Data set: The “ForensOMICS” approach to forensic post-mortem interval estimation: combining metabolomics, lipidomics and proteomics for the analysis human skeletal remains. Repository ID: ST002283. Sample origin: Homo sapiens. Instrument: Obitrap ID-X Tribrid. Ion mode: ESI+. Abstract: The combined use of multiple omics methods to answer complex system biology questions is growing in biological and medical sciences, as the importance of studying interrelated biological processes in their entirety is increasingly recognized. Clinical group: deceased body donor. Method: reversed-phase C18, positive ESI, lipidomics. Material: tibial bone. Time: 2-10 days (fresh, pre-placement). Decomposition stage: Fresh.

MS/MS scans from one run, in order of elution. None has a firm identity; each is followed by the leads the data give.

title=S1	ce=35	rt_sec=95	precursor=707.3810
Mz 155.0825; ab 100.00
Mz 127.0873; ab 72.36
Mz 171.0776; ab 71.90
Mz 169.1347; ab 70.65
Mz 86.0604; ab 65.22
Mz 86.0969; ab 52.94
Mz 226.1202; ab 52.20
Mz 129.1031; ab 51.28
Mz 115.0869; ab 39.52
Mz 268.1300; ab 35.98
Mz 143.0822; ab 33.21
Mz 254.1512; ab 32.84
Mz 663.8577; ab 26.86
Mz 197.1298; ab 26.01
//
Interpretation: Small ions: 115.0869 C5H11N2O+, 86.0969 C5H12N+, 86.0604 C4H8NO+. Possible markers: 86.0969 (leucine or isoleucine immonium).

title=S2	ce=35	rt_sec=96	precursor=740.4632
Mz 133.0856; ab 100.00
Mz 89.0595; ab 89.94; assignment C4H9O2+
Mz 177.1118; ab 52.25
Mz 723.4369; ab 40.87; assignment C32H67O17+ (loss of NH3)
Mz 87.0439; ab 15.75; assignment C4H7O2+
Mz 226.1179; ab 13.44
Mz 221.1389; ab 13.28; assignment C10H21O5+
Mz 155.0815; ab 12.66
Mz 740.4656; ab 12.27; assignment precursor
Mz 129.1019; ab 11.36
Mz 127.0864; ab 9.84
Mz 679.4077; ab 9.46; assignment C30H63O16+ (loss of C2H7NO)
Mz 270.1447; ab 8.31
Mz 86.0599; ab 7.89
//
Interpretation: [M+NH4]+ of C32H66O17; best candidate, uncertain: HO-PEG16-OH, OCCOCCOCCOCCOCCOCCOCCOCCOCCOCCOCCOCCOCCOCCOCCOCCO.
Ranked candidates for C32H66O17 [M+NH4]+: 0.65 HO-PEG16-OH, OCCOCCOCCOCCOCCOCCOCCOCCOCCOCCOCCOCCOCCOCCOCCOCCO | 0.35 not listed

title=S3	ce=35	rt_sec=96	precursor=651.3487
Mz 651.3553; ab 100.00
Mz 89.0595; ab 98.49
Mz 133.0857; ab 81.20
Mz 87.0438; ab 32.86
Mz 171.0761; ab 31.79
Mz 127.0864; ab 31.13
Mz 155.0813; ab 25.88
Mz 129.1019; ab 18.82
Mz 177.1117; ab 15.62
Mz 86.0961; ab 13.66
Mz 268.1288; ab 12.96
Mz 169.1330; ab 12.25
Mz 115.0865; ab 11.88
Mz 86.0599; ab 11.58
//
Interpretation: Small ions: 171.0761 C7H11N2O3+, 169.1330 C9H17N2O+, 155.0813 C7H11N2O2+, 129.1019 C6H13N2O+, 127.0864 C6H11N2O+, 115.0865 C5H11N2O+, 89.0595 C4H9O2+, 87.0438 C4H7O2+, 86.0961 C5H12N+, 86.0599 C4H8NO+. Possible markers: 89.0595 (polyethylene glycol unit). Candidate ion formulas, none certain: C33H51N2O11+ (score 0.22, explains 100%). The spectrum may be mixed.

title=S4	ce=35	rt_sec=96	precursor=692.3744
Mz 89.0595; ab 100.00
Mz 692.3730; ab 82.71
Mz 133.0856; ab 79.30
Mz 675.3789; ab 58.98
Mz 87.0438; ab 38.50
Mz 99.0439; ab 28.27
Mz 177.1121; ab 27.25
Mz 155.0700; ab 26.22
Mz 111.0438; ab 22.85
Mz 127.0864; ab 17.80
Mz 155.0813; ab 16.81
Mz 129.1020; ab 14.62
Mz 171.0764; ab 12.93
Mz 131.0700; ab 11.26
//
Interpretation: Small ions: 171.0764 C7H11N2O3+, 155.0813 C7H11N2O2+, 155.0700 C8H11O3+, 131.0700 C6H11O3+, 129.1020 C6H13N2O+, 127.0864 C6H11N2O+, 111.0438 C6H7O2+, 99.0439 C5H7O2+, 89.0595 C4H9O2+, 87.0438 C4H7O2+. Possible markers: 89.0595 (polyethylene glycol unit). The spectrum may be mixed.

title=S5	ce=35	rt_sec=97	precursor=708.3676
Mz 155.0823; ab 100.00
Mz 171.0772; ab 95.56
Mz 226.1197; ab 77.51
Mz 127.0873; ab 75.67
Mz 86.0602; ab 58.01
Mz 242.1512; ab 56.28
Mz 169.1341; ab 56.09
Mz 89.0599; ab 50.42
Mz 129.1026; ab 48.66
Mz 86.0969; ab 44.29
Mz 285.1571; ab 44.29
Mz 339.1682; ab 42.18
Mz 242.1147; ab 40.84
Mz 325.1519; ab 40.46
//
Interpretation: Small ions: 129.1026 C6H13N2O+, 89.0599 C4H9O2+, 86.0969 C5H12N+, 86.0602 C4H8NO+. Possible markers: 89.0599 (polyethylene glycol unit), 86.0969 (leucine or isoleucine immonium).

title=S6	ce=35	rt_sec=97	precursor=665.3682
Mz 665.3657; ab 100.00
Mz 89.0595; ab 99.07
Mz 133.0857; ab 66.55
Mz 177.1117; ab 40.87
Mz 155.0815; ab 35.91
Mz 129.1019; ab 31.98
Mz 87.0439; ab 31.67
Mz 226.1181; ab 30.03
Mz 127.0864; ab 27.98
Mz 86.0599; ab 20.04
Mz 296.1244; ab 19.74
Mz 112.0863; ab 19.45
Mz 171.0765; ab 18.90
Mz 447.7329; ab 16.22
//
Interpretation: Small ions: 171.0765 C7H11N2O3+, 155.0815 C7H11N2O2+, 129.1019 C6H13N2O+, 127.0864 C6H11N2O+, 112.0863 C5H10N3+, 89.0595 C4H9O2+, 87.0439 C4H7O2+, 86.0599 C4H8NO+. Possible markers: 89.0595 (polyethylene glycol unit).

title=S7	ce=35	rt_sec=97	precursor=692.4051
Mz 89.0595; ab 100.00; assignment C4H9O2+
Mz 133.0857; ab 84.47
Mz 675.3800; ab 65.48; assignment C30H59O16+ (loss of NH3)
Mz 87.0439; ab 36.96; assignment C4H7O2+
Mz 99.0438; ab 30.20; assignment C5H7O2+
Mz 111.0439; ab 29.27; assignment C6H7O2+
Mz 155.0813; ab 25.07
Mz 226.1178; ab 20.58
Mz 155.0701; ab 20.07; assignment C8H11O3+
Mz 127.0864; ab 18.90
Mz 129.1020; ab 18.16
Mz 177.1115; ab 14.71
Mz 86.0964; ab 13.79
Mz 83.0489; ab 13.49; assignment C5H7O+
//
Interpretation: Ion C30H62NO16+, likely [M+NH4]+ of C30H58O16; structure open. This scan alone may not settle the call.

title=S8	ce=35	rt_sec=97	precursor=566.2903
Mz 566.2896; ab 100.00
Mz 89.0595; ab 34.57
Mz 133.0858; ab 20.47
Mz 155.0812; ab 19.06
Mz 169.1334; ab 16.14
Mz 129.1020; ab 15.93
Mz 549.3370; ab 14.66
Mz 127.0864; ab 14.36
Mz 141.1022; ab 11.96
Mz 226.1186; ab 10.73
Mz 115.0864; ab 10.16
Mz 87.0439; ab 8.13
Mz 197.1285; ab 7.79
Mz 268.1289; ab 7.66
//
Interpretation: Small ions: 169.1334 C9H17N2O+, 155.0812 C7H11N2O2+, 141.1022 C7H13N2O+, 129.1020 C6H13N2O+, 127.0864 C6H11N2O+, 115.0864 C5H11N2O+, 89.0595 C4H9O2+, 87.0439 C4H7O2+. Possible markers: 89.0595 (polyethylene glycol unit).

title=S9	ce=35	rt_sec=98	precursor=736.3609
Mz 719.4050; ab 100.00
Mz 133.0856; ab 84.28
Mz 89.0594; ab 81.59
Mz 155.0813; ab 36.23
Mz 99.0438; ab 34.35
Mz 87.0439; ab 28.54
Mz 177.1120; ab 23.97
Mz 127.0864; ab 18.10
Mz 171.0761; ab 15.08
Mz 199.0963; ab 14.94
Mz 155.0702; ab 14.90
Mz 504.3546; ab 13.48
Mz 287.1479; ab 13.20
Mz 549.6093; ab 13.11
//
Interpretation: Small ions: 171.0761 C7H11N2O3+, 155.0813 C7H11N2O2+, 155.0702 C8H11O3+, 127.0864 C6H11N2O+, 99.0438 C5H7O2+, 89.0594 C4H9O2+, 87.0439 C4H7O2+. Possible markers: 89.0594 (polyethylene glycol unit).

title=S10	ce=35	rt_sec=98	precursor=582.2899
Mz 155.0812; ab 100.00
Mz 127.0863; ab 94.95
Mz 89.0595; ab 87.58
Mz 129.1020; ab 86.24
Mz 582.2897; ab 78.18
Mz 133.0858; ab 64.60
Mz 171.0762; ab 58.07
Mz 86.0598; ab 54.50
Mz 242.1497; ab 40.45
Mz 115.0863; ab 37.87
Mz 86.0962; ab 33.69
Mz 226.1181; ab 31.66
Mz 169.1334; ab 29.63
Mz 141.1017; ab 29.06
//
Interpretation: Small ions: 171.0762 C7H11N2O3+, 169.1334 C9H17N2O+, 155.0812 C7H11N2O2+, 141.1017 C7H13N2O+, 129.1020 C6H13N2O+, 127.0863 C6H11N2O+, 115.0863 C5H11N2O+, 89.0595 C4H9O2+, 86.0962 C5H12N+, 86.0598 C4H8NO+. Possible markers: 89.0595 (polyethylene glycol unit), 86.0962 (leucine or isoleucine immonium).

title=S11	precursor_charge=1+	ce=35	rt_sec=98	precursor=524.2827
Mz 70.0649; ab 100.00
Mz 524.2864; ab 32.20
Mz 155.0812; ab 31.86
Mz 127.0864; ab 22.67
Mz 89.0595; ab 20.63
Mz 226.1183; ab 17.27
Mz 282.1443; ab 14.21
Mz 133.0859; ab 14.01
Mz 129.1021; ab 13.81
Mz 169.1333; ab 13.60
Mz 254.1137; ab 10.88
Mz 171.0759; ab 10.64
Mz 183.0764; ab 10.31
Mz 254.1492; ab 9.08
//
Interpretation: Small ions: 171.0759 C7H11N2O3+, 169.1333 C9H17N2O+, 155.0812 C7H11N2O2+, 129.1021 C6H13N2O+, 127.0864 C6H11N2O+, 89.0595 C4H9O2+, 70.0649 C4H8N+. Possible markers: 89.0595 (polyethylene glycol unit), 70.0649 (proline immonium).

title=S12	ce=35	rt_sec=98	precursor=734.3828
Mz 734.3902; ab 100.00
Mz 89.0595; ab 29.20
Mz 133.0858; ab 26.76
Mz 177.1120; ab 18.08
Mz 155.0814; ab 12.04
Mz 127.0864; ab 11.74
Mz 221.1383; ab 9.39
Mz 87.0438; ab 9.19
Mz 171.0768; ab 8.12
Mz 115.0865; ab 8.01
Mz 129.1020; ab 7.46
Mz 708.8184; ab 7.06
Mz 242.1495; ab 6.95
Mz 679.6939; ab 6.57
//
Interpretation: Small ions: 155.0814 C7H11N2O2+, 129.1020 C6H13N2O+, 127.0864 C6H11N2O+, 115.0865 C5H11N2O+, 89.0595 C4H9O2+, 87.0438 C4H7O2+. Possible markers: 89.0595 (polyethylene glycol unit).

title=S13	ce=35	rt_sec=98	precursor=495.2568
Mz 70.0649; ab 100.00; assignment C4H8N+
Mz 155.0813; ab 23.21; assignment C7H11N2O2+
Mz 127.0864; ab 21.94; assignment C6H11N2O+
Mz 339.2027; ab 19.95; assignment C16H27N4O4+ (loss of C6H8N2O3)
Mz 242.1496; ab 16.92; assignment C11H20N3O3+
Mz 129.1020; ab 16.87; assignment C6H13N2O+
Mz 296.1241; ab 12.54; assignment C13H18N3O5+ (loss of C9H17N3O2)
Mz 254.1134; ab 12.40; assignment C11H16N3O4+
Mz 185.1281; ab 10.82; assignment C9H17N2O2+
Mz 169.1333; ab 10.65; assignment C9H17N2O+
Mz 477.2461; ab 10.42; assignment C22H33N6O6+ (loss of H2O)
Mz 72.0806; ab 10.22; assignment C4H10N+
Mz 367.1620; ab 9.58
Mz 228.1342; ab 9.18; assignment C10H18N3O3+
//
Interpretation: Tentative composition C22H35N6O7+. The spectrum may be mixed.

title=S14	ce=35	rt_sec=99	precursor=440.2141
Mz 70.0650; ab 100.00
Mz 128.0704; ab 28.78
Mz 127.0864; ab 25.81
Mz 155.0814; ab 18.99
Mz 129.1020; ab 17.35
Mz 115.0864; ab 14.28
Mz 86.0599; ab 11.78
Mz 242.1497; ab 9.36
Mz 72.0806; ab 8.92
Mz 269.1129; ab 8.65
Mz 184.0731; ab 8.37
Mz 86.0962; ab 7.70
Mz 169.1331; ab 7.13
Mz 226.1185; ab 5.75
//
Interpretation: Small ions: 169.1331 C9H17N2O+, 155.0814 C7H11N2O2+, 129.1020 C6H13N2O+, 128.0704 C6H10NO2+, 127.0864 C6H11N2O+, 115.0864 C5H11N2O+, 86.0962 C5H12N+, 86.0599 C4H8NO+, 72.0806 C4H10N+, 70.0650 C4H8N+. Possible markers: 70.0650 (proline immonium). Candidate ion formulas, none certain: C19H30N5O7+ (score 0.41, explains 100%).

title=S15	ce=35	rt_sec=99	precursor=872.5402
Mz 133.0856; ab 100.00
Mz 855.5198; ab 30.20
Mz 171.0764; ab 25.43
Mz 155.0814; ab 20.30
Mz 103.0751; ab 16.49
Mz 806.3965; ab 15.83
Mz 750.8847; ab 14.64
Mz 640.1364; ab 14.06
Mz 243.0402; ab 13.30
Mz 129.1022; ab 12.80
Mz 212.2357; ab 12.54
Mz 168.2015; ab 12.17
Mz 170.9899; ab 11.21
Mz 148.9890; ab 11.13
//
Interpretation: Small ions: 171.0764 C7H11N2O3+, 155.0814 C7H11N2O2+, 129.1022 C6H13N2O+, 103.0751 C5H11O2+.

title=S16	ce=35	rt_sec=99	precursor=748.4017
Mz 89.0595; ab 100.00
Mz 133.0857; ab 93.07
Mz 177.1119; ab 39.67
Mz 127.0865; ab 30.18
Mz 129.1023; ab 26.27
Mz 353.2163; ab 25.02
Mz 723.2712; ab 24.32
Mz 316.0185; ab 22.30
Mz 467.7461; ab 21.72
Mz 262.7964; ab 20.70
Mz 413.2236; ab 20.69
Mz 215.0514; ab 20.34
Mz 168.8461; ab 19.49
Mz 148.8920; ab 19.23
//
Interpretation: Small ions: 129.1023 C6H13N2O+, 127.0865 C6H11N2O+, 89.0595 C4H9O2+. Possible markers: 89.0595 (polyethylene glycol unit). The spectrum may be mixed.

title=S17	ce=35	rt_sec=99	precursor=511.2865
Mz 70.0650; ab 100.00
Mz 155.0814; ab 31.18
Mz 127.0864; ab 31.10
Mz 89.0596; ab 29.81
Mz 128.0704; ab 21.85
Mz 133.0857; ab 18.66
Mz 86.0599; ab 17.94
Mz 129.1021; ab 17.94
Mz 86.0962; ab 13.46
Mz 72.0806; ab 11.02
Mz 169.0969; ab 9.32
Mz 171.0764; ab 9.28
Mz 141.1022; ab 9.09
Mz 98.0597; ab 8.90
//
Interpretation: Small ions: 171.0764 C7H11N2O3+, 169.0969 C8H13N2O2+, 155.0814 C7H11N2O2+, 141.1022 C7H13N2O+, 129.1021 C6H13N2O+, 128.0704 C6H10NO2+, 127.0864 C6H11N2O+, 98.0597 C5H8NO+, 89.0596 C4H9O2+, 86.0962 C5H12N+, 86.0599 C4H8NO+, 72.0806 C4H10N+, 70.0650 C4H8N+. Possible markers: 89.0596 (polyethylene glycol unit), 70.0650 (proline immonium). Candidate ion formulas, none certain: C23H39N6O7+ (score 0.18, explains 100%); C22H43N2O11+ (score 0.11, explains 96%).

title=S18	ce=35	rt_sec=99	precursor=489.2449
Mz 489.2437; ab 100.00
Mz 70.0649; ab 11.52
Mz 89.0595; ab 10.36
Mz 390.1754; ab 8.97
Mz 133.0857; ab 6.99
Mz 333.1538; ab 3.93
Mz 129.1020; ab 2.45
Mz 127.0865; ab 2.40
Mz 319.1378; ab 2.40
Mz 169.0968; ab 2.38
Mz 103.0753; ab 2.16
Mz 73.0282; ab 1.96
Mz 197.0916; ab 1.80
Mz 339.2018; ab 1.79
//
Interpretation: Small ions: 169.0968 C8H13N2O2+, 129.1020 C6H13N2O+, 127.0865 C6H11N2O+, 103.0753 C5H11O2+, 89.0595 C4H9O2+, 73.0282 C3H5O2+, 70.0649 C4H8N+. Possible markers: 89.0595 (polyethylene glycol unit), 70.0649 (proline immonium).

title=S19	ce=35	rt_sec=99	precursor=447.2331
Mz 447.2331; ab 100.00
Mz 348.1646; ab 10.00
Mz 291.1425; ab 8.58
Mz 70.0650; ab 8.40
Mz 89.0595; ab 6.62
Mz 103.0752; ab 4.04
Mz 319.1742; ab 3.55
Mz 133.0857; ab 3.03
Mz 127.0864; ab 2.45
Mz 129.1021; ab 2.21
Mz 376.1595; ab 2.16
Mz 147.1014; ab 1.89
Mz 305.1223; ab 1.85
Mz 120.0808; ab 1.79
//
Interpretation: Small ions: 147.1014 C7H15O3+, 129.1021 C6H13N2O+, 127.0864 C6H11N2O+, 120.0808 C8H10N+, 103.0752 C5H11O2+, 89.0595 C4H9O2+, 70.0650 C4H8N+. Possible markers: 120.0808 (phenylalanine immonium), 89.0595 (polyethylene glycol unit), 70.0650 (proline immonium).

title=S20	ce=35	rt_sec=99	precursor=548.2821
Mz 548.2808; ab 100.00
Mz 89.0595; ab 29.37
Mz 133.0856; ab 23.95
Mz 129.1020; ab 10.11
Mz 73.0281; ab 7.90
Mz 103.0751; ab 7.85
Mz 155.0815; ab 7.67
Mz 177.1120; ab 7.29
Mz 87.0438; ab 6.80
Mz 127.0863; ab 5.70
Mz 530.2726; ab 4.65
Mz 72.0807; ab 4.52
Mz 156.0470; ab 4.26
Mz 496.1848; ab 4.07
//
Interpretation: Small ions: 155.0815 C7H11N2O2+, 129.1020 C6H13N2O+, 127.0863 C6H11N2O+, 103.0751 C5H11O2+, 89.0595 C4H9O2+, 87.0438 C4H7O2+, 73.0281 C3H5O2+, 72.0807 C4H10N+. Possible markers: 89.0595 (polyethylene glycol unit). The spectrum may be mixed.

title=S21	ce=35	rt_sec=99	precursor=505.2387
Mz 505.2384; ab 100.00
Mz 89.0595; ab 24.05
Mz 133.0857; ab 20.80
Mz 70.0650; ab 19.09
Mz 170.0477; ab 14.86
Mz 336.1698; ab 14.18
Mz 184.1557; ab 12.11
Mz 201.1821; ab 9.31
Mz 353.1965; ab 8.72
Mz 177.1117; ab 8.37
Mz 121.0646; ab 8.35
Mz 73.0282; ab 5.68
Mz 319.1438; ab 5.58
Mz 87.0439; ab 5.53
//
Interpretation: Small ions: 121.0646 C8H9O+, 89.0595 C4H9O2+, 87.0439 C4H7O2+, 73.0282 C3H5O2+, 70.0650 C4H8N+. Possible markers: 89.0595 (polyethylene glycol unit), 70.0650 (proline immonium). The spectrum may be mixed.

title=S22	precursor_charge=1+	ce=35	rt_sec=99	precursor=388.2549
Mz 89.0596; ab 100.00; assignment C4H9O2+
Mz 133.0858; ab 70.46
Mz 371.2281; ab 24.69; assignment C16H35O9+ (loss of NH3)
Mz 177.1120; ab 19.56
Mz 103.0752; ab 5.74; assignment C5H11O2+
Mz 87.0439; ab 4.49; assignment C4H7O2+
Mz 327.2013; ab 3.85
Mz 283.1751; ab 3.61
//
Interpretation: [M+NH4]+ of C16H34O9; best candidate, uncertain: Octaethylene glycol, OCCOCCOCCOCCOCCOCCOCCOCCO.
Ranked candidates for C16H34O9 [M+NH4]+: 0.51 Octaethylene glycol, OCCOCCOCCOCCOCCOCCOCCOCCO | 0.49 not listed

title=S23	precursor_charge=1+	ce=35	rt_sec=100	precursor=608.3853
Mz 89.0595; ab 100.00; assignment C4H9O2+
Mz 133.0857; ab 87.21
Mz 103.0752; ab 52.05; assignment C5H11O2+
Mz 591.3588; ab 31.35; assignment C26H55O14+ (loss of NH3)
Mz 147.1014; ab 24.28; assignment C7H15O3+
Mz 177.1119; ab 23.56
Mz 147.0470; ab 22.81
Mz 191.0732; ab 18.90; assignment C14H9N+•
Mz 87.0439; ab 18.15; assignment C4H7O2+
Mz 573.3311; ab 8.01
Mz 235.0990; ab 7.74
Mz 221.1380; ab 6.84; assignment C10H21O5+
Mz 265.1647; ab 5.20; assignment C12H25O6+
Mz 297.0300; ab 5.09; assignment C5H13O14+
//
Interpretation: [M+NH4]+ of C26H54O14; a weak lead is HO-PEG13-OH, OCCOCCOCCOCCOCCOCCOCCOCCOCCOCCOCCOCCOCCO or something close to it.
Ranked candidates for C26H54O14 [M+NH4]+: 0.33 HO-PEG13-OH, OCCOCCOCCOCCOCCOCCOCCOCCOCCOCCOCCOCCOCCO | 0.03 COCCOCCOCCOCCOCCOCC(O)COCCOCCOCCOCCOCCOCCO (in silico) | 0.64 not listed

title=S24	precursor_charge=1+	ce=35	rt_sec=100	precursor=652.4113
Mz 89.0595; ab 100.00; assignment C4H9O2+
Mz 133.0857; ab 85.21
Mz 103.0752; ab 36.11; assignment C5H11O2+
Mz 635.3837; ab 32.25; assignment C28H59O15+ (loss of NH3)
Mz 177.1120; ab 28.56
Mz 147.0469; ab 19.95
Mz 147.1013; ab 16.17; assignment C7H15O3+
Mz 87.0439; ab 15.32; assignment C4H7O2+
Mz 191.0731; ab 12.14; assignment C14H9N+•
Mz 652.4032; ab 9.99; assignment precursor
Mz 175.0963; ab 7.17; assignment C8H15O4+
Mz 235.0986; ab 6.78
Mz 221.1382; ab 6.37; assignment C10H21O5+
Mz 131.0702; ab 5.06; assignment C6H11O3+
//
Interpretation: [M+NH4]+ of C28H58O15; best candidate, uncertain: HO-PEG14-OH, OCCOCCOCCOCCOCCOCCOCCOCCOCCOCCOCCOCCOCCOCCO.
Ranked candidates for C28H58O15 [M+NH4]+: 0.55 HO-PEG14-OH, OCCOCCOCCOCCOCCOCCOCCOCCOCCOCCOCCOCCOCCOCCO | 0.45 not listed

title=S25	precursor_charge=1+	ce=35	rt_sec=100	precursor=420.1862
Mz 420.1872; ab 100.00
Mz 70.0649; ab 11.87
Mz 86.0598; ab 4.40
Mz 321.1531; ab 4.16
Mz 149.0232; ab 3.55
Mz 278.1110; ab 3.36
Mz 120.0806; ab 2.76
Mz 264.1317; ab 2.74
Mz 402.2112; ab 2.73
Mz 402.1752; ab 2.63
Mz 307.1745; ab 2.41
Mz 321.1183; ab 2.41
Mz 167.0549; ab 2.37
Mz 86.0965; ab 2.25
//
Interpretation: Precursor loses H2O to 402.1752. Small ions: 120.0806 C8H10N+, 86.0965 C5H12N+, 86.0598 C4H8NO+, 70.0649 C4H8N+. Possible markers: 120.0806 (phenylalanine immonium), 86.0965 (leucine or isoleucine immonium), 70.0649 (proline immonium).

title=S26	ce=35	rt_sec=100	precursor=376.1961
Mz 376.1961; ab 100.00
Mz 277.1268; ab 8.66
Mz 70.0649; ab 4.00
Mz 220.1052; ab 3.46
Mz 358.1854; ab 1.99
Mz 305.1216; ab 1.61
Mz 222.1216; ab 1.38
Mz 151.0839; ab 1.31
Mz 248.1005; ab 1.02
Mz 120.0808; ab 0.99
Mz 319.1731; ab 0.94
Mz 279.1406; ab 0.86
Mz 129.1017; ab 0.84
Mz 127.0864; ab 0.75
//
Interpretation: Precursor loses H2O to 358.1854. Small ions: 127.0864 C6H11N2O+, 120.0808 C8H10N+, 70.0649 C4H8N+. Possible markers: 70.0649 (proline immonium).

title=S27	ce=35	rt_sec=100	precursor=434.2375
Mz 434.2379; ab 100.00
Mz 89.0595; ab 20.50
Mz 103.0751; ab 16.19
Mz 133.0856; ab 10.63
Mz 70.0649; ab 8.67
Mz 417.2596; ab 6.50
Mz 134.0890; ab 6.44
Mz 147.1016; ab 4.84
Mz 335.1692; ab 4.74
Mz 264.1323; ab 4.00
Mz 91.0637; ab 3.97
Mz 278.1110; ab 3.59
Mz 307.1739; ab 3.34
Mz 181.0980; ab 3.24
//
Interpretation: Small ions: 147.1016 C7H15O3+, 103.0751 C5H11O2+, 89.0595 C4H9O2+, 70.0649 C4H8N+. Possible markers: 89.0595 (polyethylene glycol unit), 70.0649 (proline immonium). The spectrum may be mixed.

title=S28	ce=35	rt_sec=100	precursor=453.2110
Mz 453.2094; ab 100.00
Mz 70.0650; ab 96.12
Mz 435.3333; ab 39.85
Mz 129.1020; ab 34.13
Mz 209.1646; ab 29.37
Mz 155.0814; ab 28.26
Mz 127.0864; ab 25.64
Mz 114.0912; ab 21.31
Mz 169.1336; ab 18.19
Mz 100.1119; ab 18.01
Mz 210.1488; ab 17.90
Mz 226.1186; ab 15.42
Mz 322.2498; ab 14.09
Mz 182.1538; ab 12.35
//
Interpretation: Small ions: 169.1336 C9H17N2O+, 155.0814 C7H11N2O2+, 129.1020 C6H13N2O+, 127.0864 C6H11N2O+, 114.0912 C6H12NO+, 100.1119 C6H14N+, 70.0650 C4H8N+. Possible markers: 70.0650 (proline immonium).

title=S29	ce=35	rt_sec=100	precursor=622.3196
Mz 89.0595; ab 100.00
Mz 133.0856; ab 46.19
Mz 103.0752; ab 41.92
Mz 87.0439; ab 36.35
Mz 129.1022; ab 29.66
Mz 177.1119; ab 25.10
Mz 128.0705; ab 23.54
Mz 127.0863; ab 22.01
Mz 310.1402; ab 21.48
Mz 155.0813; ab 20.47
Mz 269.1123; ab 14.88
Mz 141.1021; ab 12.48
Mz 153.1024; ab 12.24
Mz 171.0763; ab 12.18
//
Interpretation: Small ions: 171.0763 C7H11N2O3+, 155.0813 C7H11N2O2+, 153.1024 C8H13N2O+, 141.1021 C7H13N2O+, 129.1022 C6H13N2O+, 128.0705 C6H10NO2+, 127.0863 C6H11N2O+, 103.0752 C5H11O2+, 89.0595 C4H9O2+, 87.0439 C4H7O2+. Possible markers: 89.0595 (polyethylene glycol unit).
